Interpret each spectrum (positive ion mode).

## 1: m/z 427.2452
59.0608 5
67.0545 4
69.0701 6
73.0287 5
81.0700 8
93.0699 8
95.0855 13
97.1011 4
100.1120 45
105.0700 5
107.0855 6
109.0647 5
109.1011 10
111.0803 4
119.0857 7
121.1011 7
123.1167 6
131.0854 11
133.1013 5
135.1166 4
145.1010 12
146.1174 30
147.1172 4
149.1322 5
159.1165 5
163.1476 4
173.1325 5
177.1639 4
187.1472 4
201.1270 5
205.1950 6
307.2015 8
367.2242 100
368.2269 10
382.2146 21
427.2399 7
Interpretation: Losses from the precursor: C2H4O2 to 367.2242. By mass alone: 145.1010 C11H13+, 100.1120 C6H14N+, 95.0855 C7H11+. Formula: undetermined. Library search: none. RT 4.6 min.

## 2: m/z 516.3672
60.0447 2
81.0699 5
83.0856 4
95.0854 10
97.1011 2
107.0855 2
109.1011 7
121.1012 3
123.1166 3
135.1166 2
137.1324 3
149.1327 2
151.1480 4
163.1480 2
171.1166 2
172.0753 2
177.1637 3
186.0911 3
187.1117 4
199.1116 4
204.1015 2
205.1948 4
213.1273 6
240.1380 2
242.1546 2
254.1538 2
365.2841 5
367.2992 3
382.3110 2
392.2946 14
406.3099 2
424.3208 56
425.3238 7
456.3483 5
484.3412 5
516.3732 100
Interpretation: By mass alone: 109.1011 C8H13+, 95.0854 C7H11+, 81.0699 C6H9+. Formula: undetermined. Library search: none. RT 4.6 min.

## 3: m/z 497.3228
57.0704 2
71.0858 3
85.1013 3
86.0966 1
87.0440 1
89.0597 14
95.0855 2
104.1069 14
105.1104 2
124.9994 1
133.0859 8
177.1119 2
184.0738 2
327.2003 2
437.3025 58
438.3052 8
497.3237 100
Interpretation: Losses from the precursor: C2H4O2 to 437.3025. Best ion formula, uncertain: C29H46NaO5+. RT 4.6 min.

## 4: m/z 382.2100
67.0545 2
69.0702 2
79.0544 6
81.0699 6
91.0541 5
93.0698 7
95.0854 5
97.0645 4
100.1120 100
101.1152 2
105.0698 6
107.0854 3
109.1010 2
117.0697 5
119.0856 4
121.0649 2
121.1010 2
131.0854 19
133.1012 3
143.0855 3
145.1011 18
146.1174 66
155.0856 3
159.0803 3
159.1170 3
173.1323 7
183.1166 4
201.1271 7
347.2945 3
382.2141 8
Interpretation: By mass alone: 146.1174 C7H16NO2+, 131.0854 C10H11+, 100.1120 C6H14N+. Formula: undetermined. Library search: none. RT 4.6 min.

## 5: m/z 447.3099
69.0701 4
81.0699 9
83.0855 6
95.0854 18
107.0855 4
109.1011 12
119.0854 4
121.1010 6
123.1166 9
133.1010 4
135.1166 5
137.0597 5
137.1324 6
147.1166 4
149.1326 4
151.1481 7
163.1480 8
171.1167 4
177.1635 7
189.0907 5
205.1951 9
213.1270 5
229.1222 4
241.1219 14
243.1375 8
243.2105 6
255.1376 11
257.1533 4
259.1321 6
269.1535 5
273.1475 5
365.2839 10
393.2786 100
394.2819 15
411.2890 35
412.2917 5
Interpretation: Losses from the precursor: 2 H2O to 411.2890, 3 H2O to 393.2786. Likely formula C27H42O5 ([M+H]+, ion C27H43O5+). RT 4.6 min.

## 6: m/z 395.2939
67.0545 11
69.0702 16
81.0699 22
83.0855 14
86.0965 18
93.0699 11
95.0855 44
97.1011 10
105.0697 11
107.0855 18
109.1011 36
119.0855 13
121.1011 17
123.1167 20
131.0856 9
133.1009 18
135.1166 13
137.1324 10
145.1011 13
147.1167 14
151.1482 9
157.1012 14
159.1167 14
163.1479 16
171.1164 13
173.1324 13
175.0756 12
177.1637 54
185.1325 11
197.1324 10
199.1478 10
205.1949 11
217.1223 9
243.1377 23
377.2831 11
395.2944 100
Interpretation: Losses from the precursor: H2O to 377.2831. By mass alone: 109.1011 C8H13+, 95.0855 C7H11+, 81.0699 C6H9+. Formula: undetermined. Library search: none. RT 4.6 min.

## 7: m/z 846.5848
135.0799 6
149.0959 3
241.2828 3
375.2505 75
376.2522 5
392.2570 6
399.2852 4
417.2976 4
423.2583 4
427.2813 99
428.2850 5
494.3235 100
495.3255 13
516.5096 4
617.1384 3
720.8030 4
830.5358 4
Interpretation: Best ion formula, uncertain: C45H85NO11P+. RT 4.7 min.

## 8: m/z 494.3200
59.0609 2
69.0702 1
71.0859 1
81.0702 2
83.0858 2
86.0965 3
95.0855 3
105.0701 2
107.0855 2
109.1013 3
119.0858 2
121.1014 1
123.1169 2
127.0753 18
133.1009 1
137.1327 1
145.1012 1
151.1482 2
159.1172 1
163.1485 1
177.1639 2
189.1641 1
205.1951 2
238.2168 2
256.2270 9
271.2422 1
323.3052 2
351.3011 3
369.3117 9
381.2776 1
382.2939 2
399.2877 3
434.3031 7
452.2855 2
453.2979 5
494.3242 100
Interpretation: By mass alone: 127.0753 C7H11O2+, 109.1013 C8H13+, 95.0855 C7H11+. Formula: undetermined. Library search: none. RT 4.7 min.

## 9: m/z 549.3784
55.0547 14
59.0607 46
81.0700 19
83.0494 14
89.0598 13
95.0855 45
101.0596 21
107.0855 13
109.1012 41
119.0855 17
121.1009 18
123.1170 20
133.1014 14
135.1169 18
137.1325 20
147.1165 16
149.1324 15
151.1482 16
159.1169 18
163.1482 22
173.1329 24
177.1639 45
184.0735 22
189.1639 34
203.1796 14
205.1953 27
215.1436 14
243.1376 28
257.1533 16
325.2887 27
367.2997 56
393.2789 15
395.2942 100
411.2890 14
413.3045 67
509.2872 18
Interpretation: Likely formula C32H52O7 ([M+H]+, ion C32H53O7+). RT 4.7 min.

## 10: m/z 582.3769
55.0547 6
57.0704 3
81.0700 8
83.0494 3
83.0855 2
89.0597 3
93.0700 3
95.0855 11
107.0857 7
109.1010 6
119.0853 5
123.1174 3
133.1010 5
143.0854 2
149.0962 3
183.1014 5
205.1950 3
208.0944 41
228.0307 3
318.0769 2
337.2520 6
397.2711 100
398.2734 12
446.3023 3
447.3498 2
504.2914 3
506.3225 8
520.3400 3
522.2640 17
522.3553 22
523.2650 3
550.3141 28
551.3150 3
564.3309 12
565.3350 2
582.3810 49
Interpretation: Losses from the precursor: C2H4O2 to 522.3553. Likely formula C33H53NO6 ([M+Na]+, ion C33H53NNaO6+). This ion alone may not settle the call. RT 4.7 min.

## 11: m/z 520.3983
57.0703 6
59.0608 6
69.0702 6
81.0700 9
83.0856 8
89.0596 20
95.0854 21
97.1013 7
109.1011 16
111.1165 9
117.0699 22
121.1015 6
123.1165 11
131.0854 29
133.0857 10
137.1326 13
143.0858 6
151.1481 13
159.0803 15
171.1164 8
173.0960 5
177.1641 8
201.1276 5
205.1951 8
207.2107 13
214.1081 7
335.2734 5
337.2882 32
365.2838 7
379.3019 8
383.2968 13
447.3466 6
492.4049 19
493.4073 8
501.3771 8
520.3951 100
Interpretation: Losses from the precursor: CO to 492.4049. By mass alone: 131.0854 C10H11+, 117.0699 C9H9+, 95.0854 C7H11+. Formula: undetermined. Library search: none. RT 4.7 min.

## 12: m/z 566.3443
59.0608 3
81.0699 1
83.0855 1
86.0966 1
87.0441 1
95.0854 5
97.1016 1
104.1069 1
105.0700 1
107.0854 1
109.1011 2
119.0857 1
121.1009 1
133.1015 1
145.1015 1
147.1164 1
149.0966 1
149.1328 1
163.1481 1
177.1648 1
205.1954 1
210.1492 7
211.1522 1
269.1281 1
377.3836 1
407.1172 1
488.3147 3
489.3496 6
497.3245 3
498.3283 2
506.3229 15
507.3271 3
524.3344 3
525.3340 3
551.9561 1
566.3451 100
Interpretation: Losses from the precursor: C2H2O to 524.3344, C2H4O2 to 506.3229. Best ion formula, uncertain: C32H49NNaO6+. RT 4.7 min.
Possible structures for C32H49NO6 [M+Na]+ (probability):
CON=C1CCC2(C)C(CCC3(C)C2C(O)CC2C(=C(CCC=C(C)C)C(=O)O)C(OC(C)=O)CC23C)C1C: 15%
COC(=O)C(CCC=C(C)C)=C1C(OC(C)=O)CC2(C)C1CC(O)C1C3(C)CCNC(=O)C(C)C3CCC12C: 4%
COC(=O)C(CCC=C(C)C)=C1C(OC(C)=O)CC2(C)C1CC(O)C1C3(C)CCC(=O)NC(C)C3CCC12C: 4%
not listed: 77%

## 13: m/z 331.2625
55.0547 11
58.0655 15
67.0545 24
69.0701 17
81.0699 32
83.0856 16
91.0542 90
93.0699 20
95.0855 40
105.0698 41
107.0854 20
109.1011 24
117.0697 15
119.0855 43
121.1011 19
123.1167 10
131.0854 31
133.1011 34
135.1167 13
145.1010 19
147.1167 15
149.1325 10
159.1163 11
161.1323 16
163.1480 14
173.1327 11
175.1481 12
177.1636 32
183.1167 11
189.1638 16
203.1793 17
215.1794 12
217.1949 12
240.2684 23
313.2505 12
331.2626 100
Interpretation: Likely formula C22H34O2 ([M+H]+, ion C22H35O2+). Class: Fatty Acyls. RT 4.7 min.

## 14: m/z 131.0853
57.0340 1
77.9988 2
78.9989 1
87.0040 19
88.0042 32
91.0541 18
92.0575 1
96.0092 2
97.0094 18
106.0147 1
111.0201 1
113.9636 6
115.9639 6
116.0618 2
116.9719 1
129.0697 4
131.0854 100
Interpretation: Best ion formula, uncertain: C10H11+. RT 4.8 min.

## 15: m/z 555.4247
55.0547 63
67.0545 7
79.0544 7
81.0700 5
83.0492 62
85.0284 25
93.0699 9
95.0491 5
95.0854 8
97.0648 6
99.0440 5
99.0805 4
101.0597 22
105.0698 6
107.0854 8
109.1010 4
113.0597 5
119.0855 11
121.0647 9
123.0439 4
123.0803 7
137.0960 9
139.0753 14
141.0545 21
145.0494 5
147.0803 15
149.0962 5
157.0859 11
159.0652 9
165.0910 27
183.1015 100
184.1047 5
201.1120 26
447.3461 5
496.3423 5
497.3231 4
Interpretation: By mass alone: 85.0284 C4H5O2+, 83.0492 C5H7O+, 55.0547 C4H7+. Formula candidates: C32H59O7+ 0.86. Top candidate: [M+H]+ of C32H58O7. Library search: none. RT 4.8 min.

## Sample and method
Source given for the study: environmental samples
Instrument: Q Exactive
Study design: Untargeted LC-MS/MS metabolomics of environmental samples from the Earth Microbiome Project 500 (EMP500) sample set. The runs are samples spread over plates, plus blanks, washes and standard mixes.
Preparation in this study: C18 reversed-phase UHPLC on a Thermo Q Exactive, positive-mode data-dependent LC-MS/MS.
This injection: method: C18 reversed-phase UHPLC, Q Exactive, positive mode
Project: EMP 500 Metabolomics
